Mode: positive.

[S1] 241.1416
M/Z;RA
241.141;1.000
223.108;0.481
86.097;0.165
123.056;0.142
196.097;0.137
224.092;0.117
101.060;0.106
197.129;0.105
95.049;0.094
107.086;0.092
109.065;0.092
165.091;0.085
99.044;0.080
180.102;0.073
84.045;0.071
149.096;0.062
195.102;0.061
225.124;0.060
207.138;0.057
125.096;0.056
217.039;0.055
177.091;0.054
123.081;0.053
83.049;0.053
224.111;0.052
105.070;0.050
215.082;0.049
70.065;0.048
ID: Fragments with one fitting formula: 107.086 C8H11+, 101.060 C5H9O2+, 95.049 C6H7O+, 86.097 C5H12N+, 70.065 C4H8N+. Possible markers: 86.097 (leucine or isoleucine immonium). No formula scored well. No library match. tR 2.1 min.

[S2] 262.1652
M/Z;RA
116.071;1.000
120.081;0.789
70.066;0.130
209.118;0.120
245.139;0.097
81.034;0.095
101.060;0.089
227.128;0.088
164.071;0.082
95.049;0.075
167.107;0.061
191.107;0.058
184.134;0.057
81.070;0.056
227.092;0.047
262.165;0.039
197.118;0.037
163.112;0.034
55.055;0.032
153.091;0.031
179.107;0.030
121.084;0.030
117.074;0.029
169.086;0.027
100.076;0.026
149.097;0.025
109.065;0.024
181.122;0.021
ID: Ion formula probably C12H24NO5+. Estimated probability 0.59. tR 2.2 min.
Peaks:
262.165 = C12H24NO5+ precursor
245.139 = C12H21O5+ (loss of NH3)
227.128 = C12H19O4+ (loss of H2O + NH3)
209.118 = C12H17O3+ (loss of 2 H2O + NH3)
191.107 = C12H15O2+ (loss of H9NO3)
184.134 = C10H18NO2+ (loss of C2H6O3)
167.107 = C10H15O2+ (loss of C2H9NO3)
164.071 = C9H10NO2+ (loss of C3H14O3)
120.081 = C8H10N+
116.071 = C5H10NO2+
101.060 = C5H9O2+
95.049 = C6H7O+
81.070 = C6H9+
81.034 = C5H5O+
70.066 = C4H8N+

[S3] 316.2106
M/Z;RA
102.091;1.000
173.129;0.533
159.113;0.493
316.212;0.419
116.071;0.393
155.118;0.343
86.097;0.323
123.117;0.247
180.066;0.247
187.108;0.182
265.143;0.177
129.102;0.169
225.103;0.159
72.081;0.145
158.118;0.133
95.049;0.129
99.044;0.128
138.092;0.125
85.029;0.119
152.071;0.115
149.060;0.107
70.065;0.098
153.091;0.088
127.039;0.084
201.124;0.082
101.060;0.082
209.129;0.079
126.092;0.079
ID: Ion formula probably C16H30NO5+. A better scan would help confirm this. Estimated probability 0.71. tR 2.2 min.
Peaks:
316.212 = C16H30NO5+ precursor
158.118 = C8H16NO2+
153.091 = C9H13O2+
152.071 = C8H10NO2+
149.060 = C9H9O2+
138.092 = C8H12NO+
127.039 = C6H7O3+
126.092 = C7H12NO+
123.117 = C9H15+
116.071 = C5H10NO2+
102.091 = C5H12NO+
101.060 = C5H9O2+
99.044 = C5H7O2+
95.049 = C6H7O+
86.097 = C5H12N+
85.029 = C4H5O2+
72.081 = C4H10N+
70.065 = C4H8N+

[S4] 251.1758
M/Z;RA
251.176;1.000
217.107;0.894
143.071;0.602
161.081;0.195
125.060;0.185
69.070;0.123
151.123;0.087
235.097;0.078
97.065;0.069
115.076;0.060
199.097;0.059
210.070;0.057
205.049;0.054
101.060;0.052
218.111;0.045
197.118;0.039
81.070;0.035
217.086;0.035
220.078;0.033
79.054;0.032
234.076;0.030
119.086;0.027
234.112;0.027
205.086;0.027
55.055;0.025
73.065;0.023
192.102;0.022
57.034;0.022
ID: Ion formula probably C14H23N2O2+. A better scan would help confirm this. tR 2.2 min.

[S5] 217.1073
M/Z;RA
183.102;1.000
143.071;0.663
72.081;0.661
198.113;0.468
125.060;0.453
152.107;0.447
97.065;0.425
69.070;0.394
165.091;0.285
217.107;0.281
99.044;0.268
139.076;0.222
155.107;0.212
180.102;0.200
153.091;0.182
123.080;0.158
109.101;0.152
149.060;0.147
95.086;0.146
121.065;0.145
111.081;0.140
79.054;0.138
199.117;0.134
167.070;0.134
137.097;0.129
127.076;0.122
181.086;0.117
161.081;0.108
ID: C10H17O5+; most likely C10H16O5 as [M+H]+. No structure assigned. Estimated probability 0.74. tR 2.2 min.
Peaks:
217.107 = C10H17O5+ precursor
181.086 = C10H13O3+ (loss of 2 H2O)
167.070 = C9H11O3+ (loss of CH6O2)
161.081 = C7H13O4+ (loss of C3H4O)
155.107 = C9H15O2+ (loss of CH2O3)
153.091 = C9H13O2+ (loss of CH2O2 + H2O)
149.060 = C9H9O2+ (loss of CH8O3)
143.071 = C7H11O3+ (loss of C3H6O2)
139.076 = C8H11O2+ (loss of C2H6O3)
137.097 = C9H13O+ (loss of CH4O4)
127.076 = C7H11O2+ (loss of C3H6O3)
125.060 = C7H9O2+ (loss of C3H8O3)
123.080 = C8H11O+ (loss of C2H6O4)
121.065 = C8H9O+ (loss of C2H8O4)
111.081 = C7H11O+
109.101 = C8H13+
99.044 = C5H7O2+
97.065 = C6H9O+
95.086 = C7H11+
79.054 = C6H7+
69.070 = C5H9+

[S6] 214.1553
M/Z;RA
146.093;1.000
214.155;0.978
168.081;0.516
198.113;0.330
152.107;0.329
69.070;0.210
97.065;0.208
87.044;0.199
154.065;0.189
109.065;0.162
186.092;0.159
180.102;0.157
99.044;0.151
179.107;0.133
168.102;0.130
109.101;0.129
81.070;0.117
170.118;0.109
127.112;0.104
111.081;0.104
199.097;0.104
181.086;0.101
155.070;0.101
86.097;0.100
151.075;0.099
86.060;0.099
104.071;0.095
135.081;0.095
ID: C10H20N3O2+; most likely C10H19N3O2 as [M+H]+. No structure assigned. A better scan would help confirm this. Estimated probability 0.82. tR 2.2 min.
Chance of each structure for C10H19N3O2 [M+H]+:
N-(3-carboxypropyl)-N-(3-methyl-2-butenyl) guanidine, CC(C)=CCN(CCCC(=O)O)C(=N)N (0.10)
CC(C)=CCNC(N)=NCCCC(=O)O (0.04)
CC(C)=CCOC(=O)CCCN=C(N)N (in silico) (0.04)
not listed (0.82)
Peaks:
214.155 = C10H20N3O2+ precursor
170.118 = C9H16NO2+ (loss of CH4N2)
168.102 = C9H14NO2+ (loss of CH6N2)
152.107 = C9H14NO+ (loss of CH6N2O)
146.093 = C5H12N3O2+ (loss of C5H8)
135.081 = C9H11O+ (loss of CH9N3O)
127.112 = C8H15O+ (loss of C2H5N3O)
111.081 = C7H11O+
109.101 = C8H13+
109.065 = C7H9O+
104.071 = C4H10NO2+
99.044 = C5H7O2+
97.065 = C6H9O+
87.044 = C4H7O2+
86.097 = C5H12N+
86.060 = C4H8NO+
81.070 = C6H9+
69.070 = C5H9+

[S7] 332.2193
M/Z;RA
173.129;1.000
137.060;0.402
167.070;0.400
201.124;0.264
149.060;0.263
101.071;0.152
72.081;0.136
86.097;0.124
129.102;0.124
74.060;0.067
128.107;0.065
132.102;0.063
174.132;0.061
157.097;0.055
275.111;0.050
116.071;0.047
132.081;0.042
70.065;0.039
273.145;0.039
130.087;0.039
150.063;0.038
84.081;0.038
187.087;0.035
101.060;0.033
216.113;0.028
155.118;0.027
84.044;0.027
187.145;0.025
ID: C15H30N3O5+; most likely C15H29N3O5 as [M+H]+. No structure assigned. Estimated probability 0.85. tR 2.1 min.
Chance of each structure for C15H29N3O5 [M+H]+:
Thr-Val-Leu, CC(C)CC(NC(=O)C(NC(=O)C(N)C(C)O)C(C)C)C(=O)O (0.16)
Thr-Val-Ile, CCC(C)C(NC(=O)C(NC(=O)C(N)C(C)O)C(C)C)C(=O)O (0.09)
not listed (0.75)
Peaks:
201.124 = C9H17N2O3+
173.129 = C8H17N2O2+
167.070 = C9H11O3+
157.097 = C7H13N2O2+
149.060 = C9H9O2+
137.060 = C8H9O2+
132.102 = C6H14NO2+
132.081 = C9H10N+
129.102 = C6H13N2O+
128.107 = C7H14NO+
116.071 = C5H10NO2+
101.071 = C4H9N2O+
86.097 = C5H12N+
74.060 = C3H8NO+
72.081 = C4H10N+

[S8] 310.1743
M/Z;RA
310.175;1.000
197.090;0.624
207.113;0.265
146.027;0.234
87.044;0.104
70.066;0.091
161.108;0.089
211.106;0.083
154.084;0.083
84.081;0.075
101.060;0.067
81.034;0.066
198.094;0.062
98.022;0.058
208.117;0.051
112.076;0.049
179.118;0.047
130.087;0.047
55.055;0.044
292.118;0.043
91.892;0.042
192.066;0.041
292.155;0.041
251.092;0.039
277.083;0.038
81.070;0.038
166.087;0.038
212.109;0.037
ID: C13H25N3NaO4+; most likely C13H25N3O4 as [M+Na]+. No structure assigned. A better scan would help confirm this. Estimated probability 0.76. tR 2.1 min.
Peaks:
310.175 = C13H25N3NaO4+ precursor
211.106 = C8H16N2NaO3+ (loss of C5H9NO)
207.113 = C11H15N2O2+
197.090 = C7H14N2NaO3+
179.118 = C10H15N2O+
166.087 = C9H12NO2+
161.108 = C10H13N2+
154.084 = C6H13NNaO2+
130.087 = C6H12NO2+
112.076 = C6H10NO+
101.060 = C5H9O2+
98.022 = C2H5NNaO2+
87.044 = C4H7O2+
84.081 = C5H10N+
81.070 = C6H9+
81.034 = C5H5O+
70.066 = C4H8N+
55.055 = C4H7+

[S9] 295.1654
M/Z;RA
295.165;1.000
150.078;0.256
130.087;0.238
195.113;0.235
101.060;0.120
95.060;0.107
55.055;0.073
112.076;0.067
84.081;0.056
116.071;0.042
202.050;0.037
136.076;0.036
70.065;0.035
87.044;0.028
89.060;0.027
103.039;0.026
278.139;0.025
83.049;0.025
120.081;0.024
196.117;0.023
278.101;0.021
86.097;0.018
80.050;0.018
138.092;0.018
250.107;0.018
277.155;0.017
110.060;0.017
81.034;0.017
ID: Ion formula probably C15H23N2O4+. Estimated probability 0.59. tR 2.1 min.
Peaks:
295.165 = C15H23N2O4+ precursor
278.139 = C15H20NO4+ (loss of NH3)
277.155 = C15H21N2O3+ (loss of H2O)
250.107 = C13H16NO4+ (loss of C2H7N)
195.113 = C10H15N2O2+
138.092 = C8H12NO+
136.076 = C8H10NO+
130.087 = C6H12NO2+
120.081 = C8H10N+
116.071 = C5H10NO2+
112.076 = C6H10NO+
110.060 = C6H8NO+
103.039 = C4H7O3+
101.060 = C5H9O2+
95.060 = C5H7N2+
87.044 = C4H7O2+
86.097 = C5H12N+
84.081 = C5H10N+
83.049 = C5H7O+
81.034 = C5H5O+
80.050 = C5H6N+
70.065 = C4H8N+
55.055 = C4H7+

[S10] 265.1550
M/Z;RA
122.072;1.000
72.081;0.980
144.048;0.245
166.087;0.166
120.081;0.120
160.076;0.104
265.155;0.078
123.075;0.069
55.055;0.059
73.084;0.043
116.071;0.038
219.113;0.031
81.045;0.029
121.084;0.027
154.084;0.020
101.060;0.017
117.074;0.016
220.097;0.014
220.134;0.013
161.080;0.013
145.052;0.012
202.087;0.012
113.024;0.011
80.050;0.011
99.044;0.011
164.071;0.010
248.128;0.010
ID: Composition C14H21N2O3+; not identified further. Estimated probability 1.00. tR 2.1 min.
Peaks:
265.155 = C14H21N2O3+ precursor
166.087 = C9H12NO2+ (loss of C5H9NO)
160.076 = C10H10NO+
120.081 = C8H10N+
72.081 = C4H10N+
55.055 = C4H7+

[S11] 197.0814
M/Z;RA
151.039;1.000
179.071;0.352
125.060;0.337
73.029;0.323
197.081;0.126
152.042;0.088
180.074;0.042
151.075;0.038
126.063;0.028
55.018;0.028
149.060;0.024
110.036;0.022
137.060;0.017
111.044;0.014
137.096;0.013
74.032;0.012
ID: [M+H]+ of C10H12O4; best candidate, uncertain: beta-Hydroxypropiovanillone, COc1cc(C(=O)CCO)ccc1O. Estimated probability 0.57. tR 2.2 min.
Chance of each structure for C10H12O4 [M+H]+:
beta-Hydroxypropiovanillone, COc1cc(C(=O)CCO)ccc1O (0.57)
3-hydroxy-1-(3-hydroxy-4-methoxyphenyl)propan-1-one, COc1ccc(C(=O)CCO)cc1O (0.03)
not listed (0.40)
Peaks:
197.081 = C10H13O4+ precursor
179.071 = C10H11O3+ (loss of H2O)
151.039 = C8H7O3+ (loss of C2H6O)
125.060 = C7H9O2+ (loss of C3H4O2)
73.029 = C3H5O2+

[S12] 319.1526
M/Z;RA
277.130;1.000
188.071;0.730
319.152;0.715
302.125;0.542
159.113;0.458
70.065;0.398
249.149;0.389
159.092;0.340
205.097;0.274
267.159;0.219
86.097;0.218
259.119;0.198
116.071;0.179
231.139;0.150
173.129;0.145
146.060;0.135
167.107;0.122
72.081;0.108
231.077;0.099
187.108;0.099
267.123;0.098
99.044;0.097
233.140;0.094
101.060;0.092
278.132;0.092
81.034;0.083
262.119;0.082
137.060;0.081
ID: Likely calcium adduct ion: CaC10H28N2O5Na+. Estimated probability 0.52. tR 2.1 min.

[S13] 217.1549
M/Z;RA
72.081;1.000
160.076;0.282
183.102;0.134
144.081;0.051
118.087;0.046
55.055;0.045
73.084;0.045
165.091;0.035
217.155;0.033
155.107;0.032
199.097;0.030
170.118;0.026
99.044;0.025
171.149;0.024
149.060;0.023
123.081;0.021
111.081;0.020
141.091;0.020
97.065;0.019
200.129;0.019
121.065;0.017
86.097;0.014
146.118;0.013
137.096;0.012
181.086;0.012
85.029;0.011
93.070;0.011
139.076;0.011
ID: C10H21N2O3+; most likely C10H20N2O3 as [M+H]+. No structure assigned. Estimated probability 0.83. tR 2.1 min.
Peaks:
217.155 = C10H21N2O3+ precursor
118.087 = C5H12NO2+ (loss of C5H9NO)
72.081 = C4H10N+
55.055 = C4H7+

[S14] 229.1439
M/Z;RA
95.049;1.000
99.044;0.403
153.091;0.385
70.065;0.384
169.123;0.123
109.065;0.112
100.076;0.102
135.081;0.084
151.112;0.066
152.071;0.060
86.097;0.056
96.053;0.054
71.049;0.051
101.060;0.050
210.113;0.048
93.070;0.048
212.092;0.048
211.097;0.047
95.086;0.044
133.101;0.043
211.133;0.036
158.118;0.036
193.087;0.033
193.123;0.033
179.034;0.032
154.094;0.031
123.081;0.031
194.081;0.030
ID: Precursor loses C2H4O2 to 169.123. Fragments with one fitting formula: 169.123 C10H17O2+, 151.112 C10H15O+, 109.065 C7H9O+, 99.044 C5H7O2+, 95.049 C6H7O+, 86.097 C5H12N+, 71.049 C4H7O+, 70.065 C4H8N+. Possible markers: 70.065 (proline immonium). No formula scored well. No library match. tR 2.1 min.

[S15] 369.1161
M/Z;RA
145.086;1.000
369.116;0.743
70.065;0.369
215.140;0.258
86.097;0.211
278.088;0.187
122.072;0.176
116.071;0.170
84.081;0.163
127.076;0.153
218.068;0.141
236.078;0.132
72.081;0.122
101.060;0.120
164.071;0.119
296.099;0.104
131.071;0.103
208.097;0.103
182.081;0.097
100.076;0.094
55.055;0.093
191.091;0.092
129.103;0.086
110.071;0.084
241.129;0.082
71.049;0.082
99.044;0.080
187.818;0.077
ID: Fragments with one fitting formula: 145.086 C7H13O3+, 131.071 C6H11O3+, 129.103 C6H13N2O+, 127.076 C7H11O2+, 122.072 C6H8N3+, 116.071 C5H10NO2+, 110.071 C5H8N3+, 101.060 C5H9O2+, 100.076 C5H10NO+, 99.044 C5H7O2+, 86.097 C5H12N+, 84.081 C5H10N+, 72.081 C4H10N+, 71.049 C4H7O+, 70.065 C4H8N+, 55.055 C4H7+. Possible markers: 86.097 (leucine or isoleucine immonium), 84.081 (lysine or pipecolate immonium), 70.065 (proline immonium). Candidate ion formulas, none certain: C13H17N6O7+ (score 0.22, explains 94%). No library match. tR 2.1 min.

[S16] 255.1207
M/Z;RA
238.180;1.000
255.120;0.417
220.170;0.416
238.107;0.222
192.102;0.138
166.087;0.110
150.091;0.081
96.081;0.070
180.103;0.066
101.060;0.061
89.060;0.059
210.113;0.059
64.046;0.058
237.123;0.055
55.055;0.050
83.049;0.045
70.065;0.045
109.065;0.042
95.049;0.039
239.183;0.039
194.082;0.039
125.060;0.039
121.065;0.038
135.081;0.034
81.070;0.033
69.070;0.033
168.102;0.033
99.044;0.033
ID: Fragments with one fitting formula: 150.091 C9H12NO+, 101.060 C5H9O2+, 96.081 C6H10N+, 89.060 C4H9O2+. No formula scored well. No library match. tR 2.2 min.

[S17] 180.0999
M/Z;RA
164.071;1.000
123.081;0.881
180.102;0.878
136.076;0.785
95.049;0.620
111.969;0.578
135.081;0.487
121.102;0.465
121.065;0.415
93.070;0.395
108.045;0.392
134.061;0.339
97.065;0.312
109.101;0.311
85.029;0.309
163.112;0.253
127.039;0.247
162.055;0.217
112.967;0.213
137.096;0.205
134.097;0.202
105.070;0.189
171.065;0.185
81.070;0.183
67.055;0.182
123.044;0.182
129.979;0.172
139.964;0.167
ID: Fragments with one fitting formula: 136.076 C8H10NO+, 109.101 C8H13+, 108.045 C6H6NO+, 97.065 C6H9O+, 85.029 C4H5O2+, 81.070 C6H9+, 67.055 C5H7+. Possible markers: 136.076 (tyrosine immonium). No formula scored well. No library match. tR 2.2 min.

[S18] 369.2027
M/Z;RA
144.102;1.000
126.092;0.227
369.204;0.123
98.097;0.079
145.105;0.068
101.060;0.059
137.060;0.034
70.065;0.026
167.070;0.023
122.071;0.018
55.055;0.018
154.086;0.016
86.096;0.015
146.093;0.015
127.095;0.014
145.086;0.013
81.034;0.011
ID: Candidate ion formulas, none certain: C18H29N2O6+ (score 0.67, explains 83%). Top candidate: [M+H]+ of C18H28N2O6. Under C18H29N2O6+: main product ions: 144.102 C7H14NO2+, 126.092 C7H12NO+, 101.060 C5H9O2+, 98.097 C6H12N+. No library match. tR 2.2 min.

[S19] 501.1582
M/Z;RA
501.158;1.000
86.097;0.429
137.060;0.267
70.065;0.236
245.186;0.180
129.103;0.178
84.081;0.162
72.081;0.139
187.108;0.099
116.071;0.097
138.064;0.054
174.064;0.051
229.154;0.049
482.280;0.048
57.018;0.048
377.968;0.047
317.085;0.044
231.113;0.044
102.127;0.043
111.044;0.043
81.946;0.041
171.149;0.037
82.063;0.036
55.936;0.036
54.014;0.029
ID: Fragments with one fitting formula: 129.103 C6H13N2O+, 116.071 C5H10NO2+, 111.044 C6H7O2+, 86.097 C5H12N+, 84.081 C5H10N+, 72.081 C4H10N+, 70.065 C4H8N+. Possible markers: 86.097 (leucine or isoleucine immonium), 84.081 (lysine or pipecolate immonium), 70.065 (proline immonium). No formula scored well. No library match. tR 2.2 min.

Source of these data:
Source: Homo sapiens
MS platform: Q Exactive
Study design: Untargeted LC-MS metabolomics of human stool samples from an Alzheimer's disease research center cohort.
Sample metadata: material: stool
Project: U19 Stanford ADRC Samples
Keywords: metabolomics, stool samples
